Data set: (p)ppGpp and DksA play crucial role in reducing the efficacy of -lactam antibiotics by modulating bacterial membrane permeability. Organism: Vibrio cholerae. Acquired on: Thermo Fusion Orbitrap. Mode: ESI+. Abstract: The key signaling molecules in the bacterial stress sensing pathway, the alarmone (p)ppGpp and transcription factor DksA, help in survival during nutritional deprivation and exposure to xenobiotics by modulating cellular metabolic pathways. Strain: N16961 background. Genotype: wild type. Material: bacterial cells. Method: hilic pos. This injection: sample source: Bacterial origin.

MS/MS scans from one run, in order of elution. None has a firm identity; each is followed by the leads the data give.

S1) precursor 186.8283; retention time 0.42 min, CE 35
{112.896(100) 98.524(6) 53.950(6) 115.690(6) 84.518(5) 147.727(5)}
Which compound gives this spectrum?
Reads as inorganic or metal-containing ion. This scan alone may not settle the call. Confidence 0.78.

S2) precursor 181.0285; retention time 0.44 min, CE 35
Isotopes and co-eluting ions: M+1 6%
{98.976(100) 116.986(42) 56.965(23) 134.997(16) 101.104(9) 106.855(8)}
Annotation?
Reads as inorganic or metal-containing ion. Confidence 0.80.

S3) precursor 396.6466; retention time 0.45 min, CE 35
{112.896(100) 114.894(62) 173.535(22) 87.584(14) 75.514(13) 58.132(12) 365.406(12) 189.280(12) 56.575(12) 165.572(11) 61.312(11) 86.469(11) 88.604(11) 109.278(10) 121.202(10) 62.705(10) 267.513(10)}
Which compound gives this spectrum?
Reads as inorganic or metal-containing ion. This scan alone may not settle the call. Confidence 0.78.

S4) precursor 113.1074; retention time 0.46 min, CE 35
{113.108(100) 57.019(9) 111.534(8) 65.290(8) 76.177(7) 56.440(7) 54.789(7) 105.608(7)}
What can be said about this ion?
Tentative composition C6H13N2+. This scan alone may not settle the call. The spectrum may be mixed.

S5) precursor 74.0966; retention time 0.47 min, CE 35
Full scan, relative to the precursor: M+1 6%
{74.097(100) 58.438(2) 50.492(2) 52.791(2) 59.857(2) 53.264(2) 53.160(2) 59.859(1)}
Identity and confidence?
Tentative composition C4H12N+. May be an in-source fragment.

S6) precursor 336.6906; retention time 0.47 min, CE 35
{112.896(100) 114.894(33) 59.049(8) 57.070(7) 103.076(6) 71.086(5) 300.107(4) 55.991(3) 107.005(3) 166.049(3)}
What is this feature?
Reads as inorganic or metal-containing ion. Confidence 0.80.

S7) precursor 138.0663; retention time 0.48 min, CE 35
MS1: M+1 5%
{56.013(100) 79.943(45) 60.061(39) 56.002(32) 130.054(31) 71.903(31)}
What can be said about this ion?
C6H8N3O+; most likely C6H7N3O as [M+H]+. No structure assigned. Some main peaks are unassigned, so the spectrum may be mixed.

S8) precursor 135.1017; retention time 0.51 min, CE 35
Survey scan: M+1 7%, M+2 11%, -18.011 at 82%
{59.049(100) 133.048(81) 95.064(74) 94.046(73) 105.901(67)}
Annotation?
C6H15O3+; most likely C6H14O3 as [M+H]+. No structure assigned. Some main peaks are unassigned, so the spectrum may be mixed.

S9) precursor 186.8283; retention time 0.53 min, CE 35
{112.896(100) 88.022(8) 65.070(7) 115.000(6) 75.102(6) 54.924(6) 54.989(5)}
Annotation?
Reads as inorganic or metal-containing ion. This scan alone may not settle the call. Confidence 0.78.

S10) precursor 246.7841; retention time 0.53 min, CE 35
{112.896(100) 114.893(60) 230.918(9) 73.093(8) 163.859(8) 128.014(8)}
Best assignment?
Reads as inorganic or metal-containing ion. Confidence 0.65.

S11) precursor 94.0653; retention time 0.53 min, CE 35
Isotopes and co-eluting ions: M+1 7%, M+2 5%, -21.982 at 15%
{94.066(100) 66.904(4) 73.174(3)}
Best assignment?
Composition C6H8N+; not identified further. This scan alone may not settle the call.

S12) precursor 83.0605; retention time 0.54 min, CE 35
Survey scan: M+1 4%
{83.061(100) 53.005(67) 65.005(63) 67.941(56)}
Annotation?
Tentative composition C4H7N2+. Some main peaks are unassigned, so the spectrum may be mixed.

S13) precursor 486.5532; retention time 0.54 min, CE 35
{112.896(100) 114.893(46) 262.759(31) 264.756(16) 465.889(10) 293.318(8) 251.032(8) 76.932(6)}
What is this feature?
Reads as inorganic or metal-containing ion. Confidence 0.80.

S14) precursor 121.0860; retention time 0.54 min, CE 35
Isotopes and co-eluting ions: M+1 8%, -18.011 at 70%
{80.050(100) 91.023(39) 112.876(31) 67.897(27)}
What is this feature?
Tentative composition C5H13O3+. Some main peaks are unassigned, so the spectrum may be mixed.

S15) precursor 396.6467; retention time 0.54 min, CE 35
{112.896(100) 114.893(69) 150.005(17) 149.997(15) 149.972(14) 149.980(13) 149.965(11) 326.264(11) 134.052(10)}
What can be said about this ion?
Reads as inorganic or metal-containing ion. Confidence 0.80.

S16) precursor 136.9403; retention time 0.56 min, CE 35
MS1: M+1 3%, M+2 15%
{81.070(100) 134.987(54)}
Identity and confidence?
Reads as inorganic or metal-containing ion. This scan alone may not settle the call. Confidence 0.78.

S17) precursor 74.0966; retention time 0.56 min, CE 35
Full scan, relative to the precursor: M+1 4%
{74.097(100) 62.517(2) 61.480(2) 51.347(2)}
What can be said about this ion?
Tentative composition C4H12N+. May be an in-source fragment.

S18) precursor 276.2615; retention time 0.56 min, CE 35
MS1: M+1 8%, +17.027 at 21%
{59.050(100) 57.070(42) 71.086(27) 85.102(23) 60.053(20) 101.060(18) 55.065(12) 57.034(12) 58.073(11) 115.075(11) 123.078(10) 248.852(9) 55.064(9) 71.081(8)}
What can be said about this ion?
C16H35O3+; most likely C16H34O3 as [M+H]+. No structure assigned. What was isolated is the M+1 isotope of that ion. Confidence 0.92.

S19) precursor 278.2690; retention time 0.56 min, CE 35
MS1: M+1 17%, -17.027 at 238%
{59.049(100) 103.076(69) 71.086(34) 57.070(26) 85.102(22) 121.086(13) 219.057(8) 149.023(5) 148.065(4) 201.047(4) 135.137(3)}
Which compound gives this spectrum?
Fragment formulas: 103.076 C5H11O2+, 71.086 C5H11+, 59.049 C3H7O+, 57.070 C4H9+. [M+NH4]+ of C15H32O3; a weak lead is 1-[2-(2-methoxyethoxy)ethoxy]decane, CCCCCCCCCCOCCOCCOC or something close to it. Confidence 0.52.
Candidates for C15H32O3 [M+NH4]+, with the chance of each: 1-[2-(2-methoxyethoxy)ethoxy]decane, CCCCCCCCCCOCCOCCOC 0.52; 2-(1-decoxypropan-2-yloxy)ethanol, CCCCCCCCCCOCC(C)OCCO 0.04; none of these 0.44
